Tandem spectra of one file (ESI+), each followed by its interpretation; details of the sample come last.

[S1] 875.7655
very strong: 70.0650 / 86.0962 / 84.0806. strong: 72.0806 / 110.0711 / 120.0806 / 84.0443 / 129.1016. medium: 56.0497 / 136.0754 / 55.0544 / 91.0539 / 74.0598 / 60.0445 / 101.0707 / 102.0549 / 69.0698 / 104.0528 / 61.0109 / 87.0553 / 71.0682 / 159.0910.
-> Fragments with one fitting formula: 159.0910 C10H11N2+, 136.0754 C8H10NO+, 120.0806 C8H10N+, 110.0711 C5H8N3+, 102.0549 C4H8NO2+, 101.0707 C4H9N2O+, 91.0539 C7H7+, 87.0553 C3H7N2O+, 86.0962 C5H12N+, 84.0806 C5H10N+, 84.0443 C4H6NO+, 74.0598 C3H8NO+, 72.0806 C4H10N+, 70.0650 C4H8N+, 69.0698 C5H9+, 60.0445 C2H6NO+, 56.0497 C3H6N+, 55.0544 C4H7+. Possible markers: 136.0754 (tyrosine immonium), 120.0806 (phenylalanine immonium), 110.0711 (histidine immonium). No formula scored well. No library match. RT = 5.1 min

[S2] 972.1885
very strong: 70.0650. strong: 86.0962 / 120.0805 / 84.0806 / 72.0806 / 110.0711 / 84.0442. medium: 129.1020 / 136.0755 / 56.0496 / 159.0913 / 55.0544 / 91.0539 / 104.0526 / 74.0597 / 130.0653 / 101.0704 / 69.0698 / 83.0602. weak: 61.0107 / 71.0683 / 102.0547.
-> Fragments with one fitting formula: 159.0913 C10H11N2+, 136.0755 C8H10NO+, 130.0653 C9H8N+, 129.1020 C6H13N2O+, 120.0805 C8H10N+, 110.0711 C5H8N3+, 101.0704 C4H9N2O+, 91.0539 C7H7+, 86.0962 C5H12N+, 84.0806 C5H10N+, 84.0442 C4H6NO+, 83.0602 C4H7N2+, 74.0597 C3H8NO+, 72.0806 C4H10N+, 70.0650 C4H8N+, 69.0698 C5H9+, 56.0496 C3H6N+, 55.0544 C4H7+. Possible markers: 136.0755 (tyrosine immonium), 120.0805 (phenylalanine immonium), 110.0711 (histidine immonium). No formula scored well. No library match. RT = 5.1 min

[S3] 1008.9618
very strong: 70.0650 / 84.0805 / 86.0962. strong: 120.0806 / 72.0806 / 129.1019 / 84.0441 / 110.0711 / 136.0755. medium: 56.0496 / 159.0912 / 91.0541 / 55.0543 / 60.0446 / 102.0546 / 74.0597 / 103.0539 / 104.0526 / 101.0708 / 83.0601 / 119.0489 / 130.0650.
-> Fragments with one fitting formula: 159.0912 C10H11N2+, 136.0755 C8H10NO+, 130.0650 C9H8N+, 129.1019 C6H13N2O+, 120.0806 C8H10N+, 110.0711 C5H8N3+, 103.0539 C8H7+, 102.0546 C4H8NO2+, 101.0708 C4H9N2O+, 91.0541 C7H7+, 86.0962 C5H12N+, 84.0805 C5H10N+, 84.0441 C4H6NO+, 83.0601 C4H7N2+, 74.0597 C3H8NO+, 72.0806 C4H10N+, 70.0650 C4H8N+, 60.0446 C2H6NO+, 56.0496 C3H6N+, 55.0543 C4H7+. Possible markers: 136.0755 (tyrosine immonium), 120.0806 (phenylalanine immonium), 110.0711 (histidine immonium). No formula scored well. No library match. RT = 5.1 min

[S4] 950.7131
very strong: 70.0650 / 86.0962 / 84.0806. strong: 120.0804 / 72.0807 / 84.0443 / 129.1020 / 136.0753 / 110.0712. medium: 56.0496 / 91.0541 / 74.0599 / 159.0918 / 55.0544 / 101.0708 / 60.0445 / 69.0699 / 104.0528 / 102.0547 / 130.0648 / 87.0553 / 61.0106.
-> Fragments with one fitting formula: 159.0918 C10H11N2+, 136.0753 C8H10NO+, 130.0648 C9H8N+, 129.1020 C6H13N2O+, 120.0804 C8H10N+, 110.0712 C5H8N3+, 102.0547 C4H8NO2+, 101.0708 C4H9N2O+, 91.0541 C7H7+, 87.0553 C3H7N2O+, 86.0962 C5H12N+, 84.0806 C5H10N+, 84.0443 C4H6NO+, 74.0599 C3H8NO+, 72.0807 C4H10N+, 70.0650 C4H8N+, 69.0699 C5H9+, 60.0445 C2H6NO+, 56.0496 C3H6N+, 55.0544 C4H7+. Possible markers: 136.0753 (tyrosine immonium), 120.0804 (phenylalanine immonium), 110.0712 (histidine immonium). No formula scored well. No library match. RT = 5.0 min

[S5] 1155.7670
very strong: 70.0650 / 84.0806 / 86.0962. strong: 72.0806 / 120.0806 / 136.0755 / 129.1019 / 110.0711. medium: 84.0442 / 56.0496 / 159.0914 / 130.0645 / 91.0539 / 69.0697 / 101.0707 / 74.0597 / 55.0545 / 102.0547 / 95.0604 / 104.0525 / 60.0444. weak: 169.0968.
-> Fragments with one fitting formula: 159.0914 C10H11N2+, 136.0755 C8H10NO+, 130.0645 C9H8N+, 129.1019 C6H13N2O+, 120.0806 C8H10N+, 110.0711 C5H8N3+, 102.0547 C4H8NO2+, 101.0707 C4H9N2O+, 95.0604 C5H7N2+, 91.0539 C7H7+, 86.0962 C5H12N+, 84.0806 C5H10N+, 84.0442 C4H6NO+, 74.0597 C3H8NO+, 72.0806 C4H10N+, 70.0650 C4H8N+, 69.0697 C5H9+, 60.0444 C2H6NO+, 56.0496 C3H6N+, 55.0545 C4H7+. Possible markers: 136.0755 (tyrosine immonium), 120.0806 (phenylalanine immonium), 110.0711 (histidine immonium). No formula scored well. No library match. RT = 5.0 min

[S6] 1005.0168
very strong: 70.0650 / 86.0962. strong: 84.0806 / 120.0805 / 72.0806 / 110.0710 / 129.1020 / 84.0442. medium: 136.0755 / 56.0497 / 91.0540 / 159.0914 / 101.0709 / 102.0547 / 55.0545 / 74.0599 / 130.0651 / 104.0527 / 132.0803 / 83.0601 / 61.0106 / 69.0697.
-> Fragments with one fitting formula: 159.0914 C10H11N2+, 136.0755 C8H10NO+, 132.0803 C9H10N+, 130.0651 C9H8N+, 129.1020 C6H13N2O+, 120.0805 C8H10N+, 110.0710 C5H8N3+, 102.0547 C4H8NO2+, 101.0709 C4H9N2O+, 91.0540 C7H7+, 86.0962 C5H12N+, 84.0806 C5H10N+, 84.0442 C4H6NO+, 83.0601 C4H7N2+, 74.0599 C3H8NO+, 72.0806 C4H10N+, 70.0650 C4H8N+, 69.0697 C5H9+, 56.0497 C3H6N+, 55.0545 C4H7+. Possible markers: 136.0755 (tyrosine immonium), 120.0805 (phenylalanine immonium), 110.0710 (histidine immonium). No formula scored well. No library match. RT = 5.1 min

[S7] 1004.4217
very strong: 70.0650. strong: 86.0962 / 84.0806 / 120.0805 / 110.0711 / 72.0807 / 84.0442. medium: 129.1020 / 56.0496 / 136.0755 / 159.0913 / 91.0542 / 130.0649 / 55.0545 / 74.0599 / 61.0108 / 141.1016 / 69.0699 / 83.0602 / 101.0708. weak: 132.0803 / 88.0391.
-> Tentative composition C50H58N11O12+. RT = 5.0 min.
Annotated peaks: 159.0913 C10H11N2+; 141.1016 C7H13N2O+; 136.0755 C8H10NO+; 132.0803 C9H10N+; 130.0649 C9H8N+; 129.1020 C6H13N2O+; 120.0805 C8H10N+; 110.0711 C5H8N3+; 101.0708 C4H9N2O+; 91.0542 C7H7+; 88.0391 C3H6NO2+; 86.0962 C5H12N+; 84.0806 C5H10N+; 84.0442 C4H6NO+; 83.0602 C4H7N2+; 74.0599 C3H8NO+; 72.0807 C4H10N+; 70.0650 C4H8N+; 69.0699 C5H9+; 56.0496 C3H6N+; 55.0545 C4H7+

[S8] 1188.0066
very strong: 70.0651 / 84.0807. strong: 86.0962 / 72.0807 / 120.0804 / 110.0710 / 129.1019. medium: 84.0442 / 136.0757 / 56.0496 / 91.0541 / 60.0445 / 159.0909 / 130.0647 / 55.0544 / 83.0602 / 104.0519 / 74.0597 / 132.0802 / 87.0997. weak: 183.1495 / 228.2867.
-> Fragments with one fitting formula: 159.0909 C10H11N2+, 136.0757 C8H10NO+, 132.0802 C9H10N+, 130.0647 C9H8N+, 129.1019 C6H13N2O+, 120.0804 C8H10N+, 110.0710 C5H8N3+, 91.0541 C7H7+, 86.0962 C5H12N+, 84.0807 C5H10N+, 84.0442 C4H6NO+, 83.0602 C4H7N2+, 74.0597 C3H8NO+, 72.0807 C4H10N+, 70.0651 C4H8N+, 60.0445 C2H6NO+, 56.0496 C3H6N+, 55.0544 C4H7+. Possible markers: 136.0757 (tyrosine immonium), 120.0804 (phenylalanine immonium), 110.0710 (histidine immonium). No formula scored well. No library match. RT = 5.0 min

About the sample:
Organism: Mus musculus
MS platform: Q Exactive
Study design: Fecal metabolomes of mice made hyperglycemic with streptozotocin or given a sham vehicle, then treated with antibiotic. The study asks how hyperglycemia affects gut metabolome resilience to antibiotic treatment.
Strain: C57BL/6J
Material: feces
Method: Q Exactive
Title: Hyperglycemic Gut Antibiotic Resilience
Accession: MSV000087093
